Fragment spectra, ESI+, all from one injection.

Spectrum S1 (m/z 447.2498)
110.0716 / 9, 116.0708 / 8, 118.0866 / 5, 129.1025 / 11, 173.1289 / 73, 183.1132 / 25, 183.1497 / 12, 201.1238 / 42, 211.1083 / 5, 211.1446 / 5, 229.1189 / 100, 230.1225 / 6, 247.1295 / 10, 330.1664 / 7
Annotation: Low-mass fragments fit 173.1289 C8H17N2O2+, 116.0708 C5H10NO2+, 110.0716 C5H8N3+. It comes off at 1.8 min.

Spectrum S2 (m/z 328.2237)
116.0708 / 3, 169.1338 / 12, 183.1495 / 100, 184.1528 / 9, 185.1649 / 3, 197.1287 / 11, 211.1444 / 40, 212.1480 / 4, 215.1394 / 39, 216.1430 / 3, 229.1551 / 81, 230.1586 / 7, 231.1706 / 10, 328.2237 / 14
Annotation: Ion C16H30N3O4+, likely [M+H]+ of C16H29N3O4; structure open. Class: Carboxylic acids and derivatives. Confidence 0.98. It comes off at 1.9 min.
Possible structures for C16H29N3O4 [M+H]+ (probability): Diprotin B, CC(C)CC(NC(=O)C1CCCN1C(=O)C(N)C(C)C)C(=O)O 0.19; CCC(C)C(NC(=O)C1CCCN1C(=O)C(N)C(C)C)C(=O)O 0.09; other 0.72
Fragment ions: 328.2237 = C16H30N3O4+ (precursor); 231.1706 = C11H23N2O3+ loss of C5H7NO; 229.1551 = C11H21N2O3+ loss of C5H9NO; 215.1394 = C10H19N2O3+; 211.1444 = C11H19N2O2+; 197.1287 = C10H17N2O2+; 183.1495 = C10H19N2O+; 169.1338 = C9H17N2O+

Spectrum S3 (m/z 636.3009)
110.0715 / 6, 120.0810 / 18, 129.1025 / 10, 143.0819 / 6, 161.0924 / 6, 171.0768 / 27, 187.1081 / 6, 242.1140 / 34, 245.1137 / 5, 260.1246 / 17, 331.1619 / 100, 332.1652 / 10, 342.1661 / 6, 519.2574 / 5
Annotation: Ion C28H42N7O10+, likely [M+H]+ of C28H41N7O10; structure open. A better scan would help confirm this. Confidence 0.76. It comes off at 2.0 min.
Fragment ions: 519.2574 = C24H35N6O7+; 342.1661 = C15H24N3O6+; 331.1619 = C13H23N4O6+; 260.1246 = C10H18N3O5+; 245.1137 = C10H17N2O5+; 242.1140 = C10H16N3O4+; 187.1081 = C8H15N2O3+; 171.0768 = C7H11N2O3+; 161.0924 = C6H13N2O3+; 143.0819 = C6H11N2O2+; 110.0715 = C5H8N3+

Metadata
Organism or sample type: Methylibium sp. CF468
Instrument: Q Exactive
Strain: Methylibium sp. CF468
Material: culture supernatant
Method: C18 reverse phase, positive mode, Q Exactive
Medium: R2A
Extract: methanol-water (1:1)
Title: Populus trees 153 microbial isolates
Repository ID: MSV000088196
